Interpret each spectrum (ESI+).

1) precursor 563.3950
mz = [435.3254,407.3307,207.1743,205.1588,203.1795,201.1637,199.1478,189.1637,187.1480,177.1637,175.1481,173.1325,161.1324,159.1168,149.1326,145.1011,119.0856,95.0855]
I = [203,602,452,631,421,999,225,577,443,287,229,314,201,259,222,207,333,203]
Likely formula C33H54O7 ([M+H]+, ion C33H55O7+). Confidence 0.74. It comes off at 235 s.
Peak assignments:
  95.0855 = C7H11+
  119.0856 = C9H11+
  145.1011 = C11H13+
  149.1326 = C11H17+
  159.1168 = C12H15+
  161.1324 = C12H17+
  173.1325 = C13H17+
  175.1481 = C13H19+
  177.1637 = C13H21+
  187.1480 = C14H19+
  189.1637 = C14H21+
  199.1478 = C15H19+
  201.1637 = C15H21+
  203.1795 = C15H23+
  205.1588 = C14H21O+
  207.1743 = C14H23O+
  435.3254 = C30H43O2+ (C3H12O5 lost)

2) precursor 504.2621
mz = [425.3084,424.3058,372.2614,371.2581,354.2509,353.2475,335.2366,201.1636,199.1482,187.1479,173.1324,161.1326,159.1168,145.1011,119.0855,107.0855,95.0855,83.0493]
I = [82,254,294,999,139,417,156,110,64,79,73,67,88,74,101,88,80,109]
Composition C24H42NO8S+; not identified further. A better scan would help confirm this. It comes off at 217 s.

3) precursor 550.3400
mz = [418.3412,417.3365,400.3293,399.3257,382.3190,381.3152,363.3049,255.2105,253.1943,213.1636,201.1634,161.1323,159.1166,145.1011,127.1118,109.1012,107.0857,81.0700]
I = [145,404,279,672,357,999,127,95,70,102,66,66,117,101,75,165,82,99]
Likely formula C27H48O8S ([M+NH4]+, ion C27H52NO8S+). It comes off at 229 s.

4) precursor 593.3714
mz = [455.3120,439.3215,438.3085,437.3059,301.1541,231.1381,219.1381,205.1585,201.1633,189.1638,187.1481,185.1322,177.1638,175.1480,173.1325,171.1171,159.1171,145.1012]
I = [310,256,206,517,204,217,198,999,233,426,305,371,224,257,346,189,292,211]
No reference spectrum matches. No confident formula. By mass alone: 173.1325 C13H17+, 171.1171 C13H15+, 159.1171 C12H15+, 145.1012 C11H13+. It comes off at 218 s.

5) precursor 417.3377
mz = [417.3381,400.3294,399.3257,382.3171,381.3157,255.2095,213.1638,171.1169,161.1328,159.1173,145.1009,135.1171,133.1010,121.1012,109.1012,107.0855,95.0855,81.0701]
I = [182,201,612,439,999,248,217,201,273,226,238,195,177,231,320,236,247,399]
Likely formula C27H48O5 ([M+H-2H2O]+, ion C27H45O3+). Confidence 0.88. It comes off at 231 s.
Peak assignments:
  81.0701 = C6H9+
  95.0855 = C7H11+
  107.0855 = C8H11+
  109.1012 = C8H13+
  121.1012 = C9H13+
  133.1010 = C10H13+
  135.1171 = C10H15+
  145.1009 = C11H13+
  159.1173 = C12H15+
  161.1328 = C12H17+
  171.1169 = C13H15+
  213.1638 = C16H21+
  255.2095 = C19H27+ (C8H18O3 lost)
  381.3157 = C27H41O+ (2 H2O lost)
  399.3257 = C27H43O2+ (H2O lost)
  417.3381 = C27H45O3+ (precursor)
Chance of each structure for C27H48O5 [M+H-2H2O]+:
  CC(CO)CC(O)CC(C)C1CCC2C3C(O)CC4CC(O)CCC4(C)C3CC(O)C12C: 0.06
  Latimerol, CC(CCCC(CO)CO)C1CCC2C3C(O)CC4CC(O)CCC4(C)C3CC(O)C12C: 0.05
  5beta-Bufol, CC(CCCC(C)(O)CO)C1CCC2C3C(O)CC4CC(O)CCC4(C)C3CC(O)C12C: 0.04
  other: 0.85

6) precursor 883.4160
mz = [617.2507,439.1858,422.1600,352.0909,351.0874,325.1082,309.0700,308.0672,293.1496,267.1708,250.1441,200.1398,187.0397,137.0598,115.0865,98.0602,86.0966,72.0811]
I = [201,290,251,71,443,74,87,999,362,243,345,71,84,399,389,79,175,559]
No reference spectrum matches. No confident formula. By mass alone: 115.0865 C5H11N2O+, 86.0966 C5H12N+, 72.0811 C4H10N+. Commonly read as 86.0966 (leucine or isoleucine immonium), though other structures fit. It comes off at 221 s.

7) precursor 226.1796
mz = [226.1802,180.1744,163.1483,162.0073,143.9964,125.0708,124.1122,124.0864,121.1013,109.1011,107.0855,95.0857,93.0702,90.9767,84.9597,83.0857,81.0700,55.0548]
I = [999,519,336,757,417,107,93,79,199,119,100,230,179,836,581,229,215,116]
Tentative composition C13H24NO2+. It comes off at 223 s.

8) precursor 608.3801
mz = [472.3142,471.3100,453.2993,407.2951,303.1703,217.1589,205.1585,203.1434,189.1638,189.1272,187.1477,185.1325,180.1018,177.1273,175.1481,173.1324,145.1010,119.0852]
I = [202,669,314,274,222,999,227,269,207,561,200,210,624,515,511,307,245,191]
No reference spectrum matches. No confident formula. By mass alone: 173.1324 C13H17+, 145.1010 C11H13+, 119.0852 C9H11+. It comes off at 224 s.

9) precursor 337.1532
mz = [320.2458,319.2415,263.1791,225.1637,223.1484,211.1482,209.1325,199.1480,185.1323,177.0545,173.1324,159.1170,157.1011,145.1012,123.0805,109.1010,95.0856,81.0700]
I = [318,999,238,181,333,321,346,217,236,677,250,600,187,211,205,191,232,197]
Composition C20H21N2O3+; not identified further. A better scan would help confirm this. Confidence 0.95. It comes off at 232 s.
Peak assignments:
  81.0700 = C6H9+
  95.0856 = C7H11+
  109.1010 = C8H13+
  123.0805 = C8H11O+
  145.1012 = C11H13+ (C9H8N2O3 lost)
  157.1011 = C12H13+ (C8H8N2O3 lost)
  159.1170 = C12H15+ (C8H6N2O3 lost)
  173.1324 = C13H17+ (C7H4N2O3 lost)
  177.0545 = C10H9O3+ (C10H12N2 lost)
  185.1323 = C14H17+ (C6H4N2O3 lost)
  209.1325 = C16H17+ (C4H4N2O3 lost)
  211.1482 = C16H19+ (C4H2N2O3 lost)
  223.1484 = C17H19+ (C3H2N2O3 lost)
  225.1637 = C17H21+ (C3N2O3 lost)

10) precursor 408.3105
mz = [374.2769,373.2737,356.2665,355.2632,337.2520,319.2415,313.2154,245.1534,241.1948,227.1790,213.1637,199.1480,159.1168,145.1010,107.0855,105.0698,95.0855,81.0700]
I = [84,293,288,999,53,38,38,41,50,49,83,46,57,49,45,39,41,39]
[M+NH4]+ of C24H38O4; a weak lead is 7alpha-hydroxy-3-oxo-5beta-cholan-24-oate, CC(CCC(=O)O)C1CCC2C3C(O)CC4CC(=O)CCC4(C)C3CCC12C or something close to it. Confidence 0.69. It comes off at 223 s.
Peak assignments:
  95.0855 = C7H11+
  107.0855 = C8H11+
  145.1010 = C11H13+
  159.1168 = C12H15+
  199.1480 = C15H19+
  213.1637 = C16H21+ (C8H21NO4 lost)
  337.2520 = C24H33O+ (H9NO3 lost)
  355.2632 = C24H35O2+ (2 H2O + NH3 lost)
  373.2737 = C24H37O3+ (H2O + NH3 lost)
Chance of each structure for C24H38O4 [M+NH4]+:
  Apocholic acid, CC(CCC(=O)O)C1CCC2=C3CCC4CC(O)CCC4(C)C3CC(O)C21C: 0.30
  7alpha-hydroxy-3-oxo-5beta-cholan-24-oate, CC(CCC(=O)O)C1CCC2C3C(O)CC4CC(=O)CCC4(C)C3CCC12C: 0.12
  other: 0.58

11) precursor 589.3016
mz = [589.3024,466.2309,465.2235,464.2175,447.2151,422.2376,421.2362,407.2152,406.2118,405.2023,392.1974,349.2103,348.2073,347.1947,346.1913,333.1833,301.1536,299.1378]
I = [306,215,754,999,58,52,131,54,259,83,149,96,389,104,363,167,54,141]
Likely formula C33H40N4O6 ([M+H]+, ion C33H41N4O6+). Confidence 0.83. It comes off at 221 s.
Peak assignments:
  299.1378 = C17H19N2O3+
  301.1536 = C17H21N2O3+
  346.1913 = C22H24N3O+
  348.2073 = C22H26N3O+
  392.1974 = C23H26N3O3+ (C10H15NO3 lost)
  405.2023 = C21H29N2O6+ (C12H12N2 lost)
  406.2118 = C24H28N3O3+ (C9H13NO3 lost)
  447.2151 = C28H31O5+ (C5H10N4O lost)
  464.2175 = C26H30N3O5+ (C7H11NO lost)
  465.2235 = C26H31N3O5+•
  466.2309 = C26H32N3O5+ (C7H9NO lost)
  589.3024 = C33H41N4O6+ (precursor)
Chance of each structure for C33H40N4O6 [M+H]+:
  CC=C1C(=CC2=NC(=Cc3[nH]c(CC4NC(=O)C(CC)=C4C)c(C)c3CCC(=O)O)C(CCC(=O)O)=C2C)NC(=O)C1C (in silico): 0.10
  other: 0.90

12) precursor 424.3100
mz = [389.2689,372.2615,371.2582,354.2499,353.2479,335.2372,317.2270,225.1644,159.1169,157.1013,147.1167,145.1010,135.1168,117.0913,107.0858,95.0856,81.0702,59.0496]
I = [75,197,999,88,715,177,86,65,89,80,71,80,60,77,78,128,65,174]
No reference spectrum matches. No confident formula. By mass alone: 159.1169 C12H15+, 157.1013 C12H13+, 147.1167 C11H15+, 145.1010 C11H13+, 135.1168 C10H15+, 107.0858 C8H11+, 95.0856 C7H11+, 81.0702 C6H9+, 59.0496 C3H7O+. It comes off at 218 s.

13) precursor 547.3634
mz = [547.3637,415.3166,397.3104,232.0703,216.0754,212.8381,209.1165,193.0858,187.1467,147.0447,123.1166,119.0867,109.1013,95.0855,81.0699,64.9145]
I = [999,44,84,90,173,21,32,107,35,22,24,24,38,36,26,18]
Tentative composition C32H51O7+. A better scan would help confirm this. Confidence 0.74. It comes off at 231 s.
Peak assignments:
  81.0699 = C6H9+
  95.0855 = C7H11+
  109.1013 = C8H13+
  119.0867 = C9H11+
  123.1166 = C9H15+
  147.0447 = C9H7O2+
  187.1467 = C14H19+
  193.0858 = C11H13O3+
  209.1165 = C12H17O3+
  397.3104 = C27H41O2+ (C5H10O5 lost)
  547.3637 = C32H51O7+ (precursor)

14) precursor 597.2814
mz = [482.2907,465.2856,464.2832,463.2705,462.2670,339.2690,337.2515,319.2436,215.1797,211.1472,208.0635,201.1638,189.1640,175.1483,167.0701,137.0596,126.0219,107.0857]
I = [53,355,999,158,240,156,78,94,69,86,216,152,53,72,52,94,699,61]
Likely Taurochenodeoxycholic acid 3-sulfate, CC(CCC(=O)NCCS(=O)(=O)O)C1CCC2C3C(O)CC4CC(OS(=O)(=O)O)CCC4(C)C3CCC12C or a close isomer (C26H45NO9S2, [M+NH4]+). A better scan would help confirm this. Confidence 0.75. It comes off at 229 s.
Peak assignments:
  107.0857 = C8H11+
  126.0219 = C2H8NO3S+
  137.0596 = C8H9O2+
  167.0701 = C9H11O3+
  175.1483 = C13H19+
  189.1640 = C14H21+
  201.1638 = C15H21+
  208.0635 = C7H14NO4S+
  211.1472 = C16H19+
  215.1797 = C16H23+
  462.2670 = C22H40NO9+ (C4H9NS2 lost)
  463.2705 = C23H43O7S+ (C3H6N2O2S lost)
Chance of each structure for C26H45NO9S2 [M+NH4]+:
  Taurochenodeoxycholic acid 3-sulfate, CC(CCC(=O)NCCS(=O)(=O)O)C1CCC2C3C(O)CC4CC(OS(=O)(=O)O)CCC4(C)C3CCC12C: 0.31
  Taurochenodeoxycholic acid 7-sulfate, CC(CCC(=O)NCCS(=O)(=O)O)C1CCC2C3C(OS(=O)(=O)O)CC4CC(O)CCC4(C)C3CCC12C: 0.10
  taurodeoxycholic acid 3-sulfate, CC(CCC(=O)NCCS(=O)(=O)O)C1CCC2C3CCC4CC(OS(=O)(=O)O)CCC4(C)C3CC(O)C12C: 0.07
  other: 0.52

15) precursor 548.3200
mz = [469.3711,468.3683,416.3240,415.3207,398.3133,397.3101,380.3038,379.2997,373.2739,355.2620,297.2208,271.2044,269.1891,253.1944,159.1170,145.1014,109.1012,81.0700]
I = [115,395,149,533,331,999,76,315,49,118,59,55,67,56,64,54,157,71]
Tentative composition C27H50NO8S+. It comes off at 224 s.

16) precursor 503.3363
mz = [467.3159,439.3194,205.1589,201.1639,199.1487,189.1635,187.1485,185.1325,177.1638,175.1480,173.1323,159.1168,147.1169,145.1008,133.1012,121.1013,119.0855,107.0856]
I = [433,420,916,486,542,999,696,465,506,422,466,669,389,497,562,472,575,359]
Likely formula C30H46O6 ([M+H]+, ion C30H47O6+). A better scan would help confirm this. Confidence 0.86. It comes off at 226 s.
Peak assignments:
  107.0856 = C8H11+
  119.0855 = C9H11+
  121.1013 = C9H13+
  133.1012 = C10H13+
  145.1008 = C11H13+
  147.1169 = C11H15+
  159.1168 = C12H15+
  173.1323 = C13H17+
  175.1480 = C13H19+
  177.1638 = C13H21+
  185.1325 = C14H17+
  187.1485 = C14H19+
  189.1635 = C14H21+
  199.1487 = C15H19+
  201.1639 = C15H21+
  205.1589 = C14H21O+
  439.3194 = C29H43O3+ (CH2O2 + H2O lost)
  467.3159 = C30H43O4+ (2 H2O lost)

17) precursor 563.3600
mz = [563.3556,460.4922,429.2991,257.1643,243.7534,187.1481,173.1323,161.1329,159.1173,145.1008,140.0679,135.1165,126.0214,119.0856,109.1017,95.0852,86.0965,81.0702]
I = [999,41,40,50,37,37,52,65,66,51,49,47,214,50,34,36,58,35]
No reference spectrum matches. No confident formula. By mass alone: 173.1323 C13H17+, 161.1329 C12H17+, 159.1173 C12H15+, 145.1008 C11H13+, 135.1165 C10H15+, 119.0856 C9H11+, 109.1017 C8H13+, 95.0852 C7H11+, 86.0965 C5H12N+, 81.0702 C6H9+. Commonly read as 86.0965 (leucine or isoleucine immonium), though other structures fit. It comes off at 217 s.

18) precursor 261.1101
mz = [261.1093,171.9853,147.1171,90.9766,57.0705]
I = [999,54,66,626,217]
Composition C13H18NaO4+; not identified further. Another ion of the same compound would help confirm this. It comes off at 227 s.

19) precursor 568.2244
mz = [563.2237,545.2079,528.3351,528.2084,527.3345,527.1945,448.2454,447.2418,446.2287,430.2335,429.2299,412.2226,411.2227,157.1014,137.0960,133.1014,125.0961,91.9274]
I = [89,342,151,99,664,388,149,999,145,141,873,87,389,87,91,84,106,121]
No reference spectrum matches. No confident formula. By mass alone: 157.1014 C12H13+, 133.1014 C10H13+. It comes off at 216 s.

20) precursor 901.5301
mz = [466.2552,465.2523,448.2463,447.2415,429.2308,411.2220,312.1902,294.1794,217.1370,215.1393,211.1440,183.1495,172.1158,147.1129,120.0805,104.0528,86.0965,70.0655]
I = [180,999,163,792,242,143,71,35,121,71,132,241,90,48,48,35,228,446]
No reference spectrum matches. No confident formula. By mass alone: 86.0965 C5H12N+, 70.0655 C4H8N+. Commonly read as 86.0965 (leucine or isoleucine immonium), 70.0655 (proline immonium), though other structures fit. It comes off at 233 s.

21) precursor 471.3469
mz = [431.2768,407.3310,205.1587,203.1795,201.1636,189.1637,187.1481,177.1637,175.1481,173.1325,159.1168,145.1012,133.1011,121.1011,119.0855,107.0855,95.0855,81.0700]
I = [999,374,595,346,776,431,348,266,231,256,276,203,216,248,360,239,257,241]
Composition C30H47O4+; not identified further. Confidence 1.00. It comes off at 232 s.
Peak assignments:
  81.0700 = C6H9+
  95.0855 = C7H11+
  107.0855 = C8H11+
  119.0855 = C9H11+
  121.1011 = C9H13+
  133.1011 = C10H13+
  145.1012 = C11H13+
  159.1168 = C12H15+
  173.1325 = C13H17+
  175.1481 = C13H19+
  177.1637 = C13H21+
  187.1481 = C14H19+
  189.1637 = C14H21+
  201.1636 = C15H21+
  203.1795 = C15H23+
  205.1587 = C14H21O+
  407.3310 = C29H43O+ (CH2O2 + H2O lost)
Chance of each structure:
  euscaphic acid, CC1CCC2(C(=O)O)CCC3(C)C(=CCC4C5(C)CC(O)C(O)C(C)(C)C5CCC43C)C2C1(C)O as [M+H-H2O]+: 0.30
  Goreishic acid I, CC1=C2C3=CCC4C5(C)CC(O)C(O)C(C)(C)C5CCC4(C)C3(C)CCC2(C(=O)O)CCC1C as [M+H]+: 0.04
  3-Oxopomolic acid, CC1CCC2(C(=O)O)CCC3(C)C(=CCC4C5(C)CCC(=O)C(C)(C)C5CCC43C)C2C1(C)O as [M+H]+: 0.03
  other: 0.63

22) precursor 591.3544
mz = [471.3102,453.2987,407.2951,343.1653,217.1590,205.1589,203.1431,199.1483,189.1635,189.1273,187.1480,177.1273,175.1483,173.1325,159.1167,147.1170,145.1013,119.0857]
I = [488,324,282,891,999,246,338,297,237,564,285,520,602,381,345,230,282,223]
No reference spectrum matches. No confident formula. By mass alone: 173.1325 C13H17+, 159.1167 C12H15+, 147.1170 C11H15+, 145.1013 C11H13+, 119.0857 C9H11+. It comes off at 225 s.

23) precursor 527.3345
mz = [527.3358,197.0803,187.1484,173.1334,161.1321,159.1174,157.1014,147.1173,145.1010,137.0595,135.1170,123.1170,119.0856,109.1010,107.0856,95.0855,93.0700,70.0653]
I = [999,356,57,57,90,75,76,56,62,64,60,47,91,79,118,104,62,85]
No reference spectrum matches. No confident formula. By mass alone: 173.1334 C13H17+, 161.1321 C12H17+, 159.1174 C12H15+, 157.1014 C12H13+, 147.1173 C11H15+, 145.1010 C11H13+, 135.1170 C10H15+, 123.1170 C9H15+, 119.0856 C9H11+, 109.1010 C8H13+, 107.0856 C8H11+, 95.0855 C7H11+, 93.0700 C7H9+, 70.0653 C4H8N+. Commonly read as 70.0653 (proline immonium), though other structures fit. It comes off at 215 s.

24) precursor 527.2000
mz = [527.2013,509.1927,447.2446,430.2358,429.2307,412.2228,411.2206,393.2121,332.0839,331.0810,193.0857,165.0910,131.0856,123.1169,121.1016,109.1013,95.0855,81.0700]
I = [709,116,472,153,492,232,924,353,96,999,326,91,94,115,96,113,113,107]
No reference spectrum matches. No confident formula. Precursor loses H2O to 509.1927, SO3 to 447.2446. By mass alone: 131.0856 C10H11+, 123.1169 C9H15+, 121.1016 C9H13+, 109.1013 C8H13+, 95.0855 C7H11+, 81.0700 C6H9+. It comes off at 225 s.

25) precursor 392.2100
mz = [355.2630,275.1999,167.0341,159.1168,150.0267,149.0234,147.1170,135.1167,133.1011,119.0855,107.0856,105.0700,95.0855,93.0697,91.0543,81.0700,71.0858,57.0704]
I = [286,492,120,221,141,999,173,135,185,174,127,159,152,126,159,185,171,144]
Tentative composition C18H34NO6S+. Confidence 0.74. It comes off at 228 s.
Peak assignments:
  57.0704 = C4H9+
  71.0858 = C5H11+
  81.0700 = C6H9+
  91.0543 = C7H7+
  93.0697 = C7H9+
  95.0855 = C7H11+
  105.0700 = C8H9+
  107.0856 = C8H11+
  119.0855 = C9H11+
  133.1011 = C10H13+
  135.1167 = C10H15+
  147.1170 = C11H15+
  149.0234 = C8H5O3+
  159.1168 = C12H15+
  167.0341 = C8H7O4+

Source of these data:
Species: Mus musculus
Mass spectrometer: Q Exactive
Preparation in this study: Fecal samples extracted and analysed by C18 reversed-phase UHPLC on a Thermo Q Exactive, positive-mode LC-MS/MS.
Latitude and longitude as deposited: 42.06 N, 87.67 W
Medium: high-fat diet
Strain: C57BL/6N
Material: feces
Time: before sleep disruption
Method: C18 RP UHPLC, Q Exactive, positive mode
Treatment: sleep disruption
Data set: ONR MouseStudy
Tags: Sleep Disruption
